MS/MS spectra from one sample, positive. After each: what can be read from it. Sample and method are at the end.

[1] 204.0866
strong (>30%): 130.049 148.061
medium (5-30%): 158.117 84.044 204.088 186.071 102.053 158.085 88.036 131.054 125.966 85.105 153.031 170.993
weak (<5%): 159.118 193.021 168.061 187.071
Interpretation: [M+H]+ of C8H13NO5; a weak lead is 2-(propanoylamino)pentanedioic acid, CCC(=O)NC(CCC(=O)O)C(=O)O or something close to it. Likely class: Carboxylic acids and derivatives. A better scan would help confirm this. Retention 0.5 min.
Annotated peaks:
- 204.088 = C8H14NO5+ precursor
- 148.061 = C5H10NO4+
- 130.049 = C5H8NO3+
- 84.044 = C4H6NO+
Ranked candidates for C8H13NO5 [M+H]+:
- 2-(propanoylamino)pentanedioic acid, CCC(=O)NC(CCC(=O)O)C(=O)O 43%
- none of these 57%

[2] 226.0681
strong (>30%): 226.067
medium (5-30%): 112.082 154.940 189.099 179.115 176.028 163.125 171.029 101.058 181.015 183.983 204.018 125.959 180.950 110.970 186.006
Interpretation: Ion formula C8H13NNaO5+; adduct and structure open. Another ion of the same compound would help confirm this. Retention 0.5 min.

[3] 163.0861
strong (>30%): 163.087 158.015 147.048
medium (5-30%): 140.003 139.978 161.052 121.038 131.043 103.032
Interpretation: Tentative composition C9H11N2O+. Another ion of the same compound would help confirm this. Retention 0.5 min.

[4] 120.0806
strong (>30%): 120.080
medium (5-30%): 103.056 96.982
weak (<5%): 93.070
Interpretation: Ion formula C8H10N+; adduct and structure open. Retention 0.6 min.

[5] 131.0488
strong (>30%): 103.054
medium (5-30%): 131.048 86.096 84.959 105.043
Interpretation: Mass differences fit CO to 103.054. By mass alone: 103.054 C8H7+. No formula scored well. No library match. Retention 0.7 min.

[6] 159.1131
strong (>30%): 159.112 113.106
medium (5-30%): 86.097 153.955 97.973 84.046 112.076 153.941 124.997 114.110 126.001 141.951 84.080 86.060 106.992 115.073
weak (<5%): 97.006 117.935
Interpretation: Tentative composition C7H15N2O2+. Retention 0.7 min.

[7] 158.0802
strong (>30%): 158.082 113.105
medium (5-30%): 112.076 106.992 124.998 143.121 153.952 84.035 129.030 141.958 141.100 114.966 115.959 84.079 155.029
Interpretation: Ion formula C7H12NO3+; adduct and structure open. A better scan would help confirm this. Retention 0.8 min.

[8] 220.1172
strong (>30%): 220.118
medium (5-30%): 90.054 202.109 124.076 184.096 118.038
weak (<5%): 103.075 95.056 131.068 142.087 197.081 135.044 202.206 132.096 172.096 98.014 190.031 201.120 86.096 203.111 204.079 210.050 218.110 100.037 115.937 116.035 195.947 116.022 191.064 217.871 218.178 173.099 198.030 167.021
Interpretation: [M+H]+ of C9H17NO5; best candidate, uncertain: pantothenic acid, CC(C)(CO)C(O)C(=O)NCCC(=O)O. Retention 0.8 min.

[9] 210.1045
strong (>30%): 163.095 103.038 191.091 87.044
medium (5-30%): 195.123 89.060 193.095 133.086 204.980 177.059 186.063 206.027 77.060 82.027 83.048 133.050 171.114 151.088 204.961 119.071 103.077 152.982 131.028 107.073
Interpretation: By mass alone: 133.086 C6H13O3+. No formula scored well. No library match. Retention 0.8 min.

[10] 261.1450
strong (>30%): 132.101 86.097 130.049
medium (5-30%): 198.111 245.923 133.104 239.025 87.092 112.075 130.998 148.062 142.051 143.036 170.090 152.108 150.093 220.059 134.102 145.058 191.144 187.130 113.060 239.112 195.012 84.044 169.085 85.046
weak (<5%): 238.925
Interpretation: Ion formula C11H21N2O5+; adduct and structure open. Retention 1.6 min.

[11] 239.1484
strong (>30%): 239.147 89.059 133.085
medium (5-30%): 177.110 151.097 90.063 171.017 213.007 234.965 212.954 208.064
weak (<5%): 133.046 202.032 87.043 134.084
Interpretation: Ion formula C10H23O6+; adduct and structure open. A better scan would help confirm this. Retention 1.7 min.

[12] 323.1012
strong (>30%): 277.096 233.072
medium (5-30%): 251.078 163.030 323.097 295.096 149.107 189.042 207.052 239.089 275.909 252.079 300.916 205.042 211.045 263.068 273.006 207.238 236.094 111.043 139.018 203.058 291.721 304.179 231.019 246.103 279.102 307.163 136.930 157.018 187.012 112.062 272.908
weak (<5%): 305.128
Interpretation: C18H15N2O4+; most likely C18H14N2O4 as [M+H]+. No structure assigned. A better scan would help confirm this. Retention 1.7 min.
Annotated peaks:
- 277.096 = C17H13N2O2+
- 233.072 = C15H9N2O+
- 207.052 = C10H9NO4+•
- 189.042 = C10H7NO3+•
- 111.043 = C6H7O2+

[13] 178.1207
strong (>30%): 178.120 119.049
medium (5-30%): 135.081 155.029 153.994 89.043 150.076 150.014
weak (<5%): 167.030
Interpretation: Tentative composition C9H17NNaO+. A better scan would help confirm this. Retention 1.9 min.

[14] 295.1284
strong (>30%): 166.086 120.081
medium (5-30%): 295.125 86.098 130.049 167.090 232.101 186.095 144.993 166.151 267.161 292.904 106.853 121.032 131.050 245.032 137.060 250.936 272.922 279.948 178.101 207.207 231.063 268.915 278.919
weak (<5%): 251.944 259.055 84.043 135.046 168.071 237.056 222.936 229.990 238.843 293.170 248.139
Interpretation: [M+H]+ of C14H18N2O5; best candidate, uncertain: Glutamylphenylalanine, NC(CCC(=O)NC(Cc1ccccc1)C(=O)O)C(=O)O. Retention 2.0 min.
Annotated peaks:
- 295.125 = C14H19N2O5+ precursor
- 166.086 = C9H12NO2+
- 137.060 = C8H9O2+
- 131.050 = C9H7O+
- 130.049 = C5H8NO3+
- 120.081 = C8H10N+
- 84.043 = C4H6NO+
Ranked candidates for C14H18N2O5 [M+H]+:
- Glutamylphenylalanine, NC(CCC(=O)NC(Cc1ccccc1)C(=O)O)C(=O)O 61%
- none of these 39%

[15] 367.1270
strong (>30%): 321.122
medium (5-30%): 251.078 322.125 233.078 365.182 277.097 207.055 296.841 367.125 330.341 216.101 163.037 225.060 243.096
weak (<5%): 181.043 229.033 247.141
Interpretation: Tentative composition C18H18F3N2O3+. Retention 2.1 min.
Annotated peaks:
- 367.125 = C18H18F3N2O3+ precursor
- 321.122 = C17H16F3N2O+
- 277.097 = C14H14FN2O3+
- 251.078 = C13H10F3N2+
- 216.101 = C13H14NO2+
- 207.055 = C10H8FN2O2+
- 163.037 = C7H6F3O+

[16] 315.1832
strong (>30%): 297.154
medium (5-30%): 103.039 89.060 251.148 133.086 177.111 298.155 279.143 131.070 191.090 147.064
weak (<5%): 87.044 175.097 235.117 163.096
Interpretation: Probably not a sample metabolite as such: magnesium adduct ion, MgC15H31O3S+. Retention 2.1 min.

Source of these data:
Source: Homo sapiens
Acquired on: maXis
Study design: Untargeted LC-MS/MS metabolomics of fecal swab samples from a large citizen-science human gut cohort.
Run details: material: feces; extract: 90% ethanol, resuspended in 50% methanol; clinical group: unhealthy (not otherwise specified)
Project: AmericanGut3K dataset
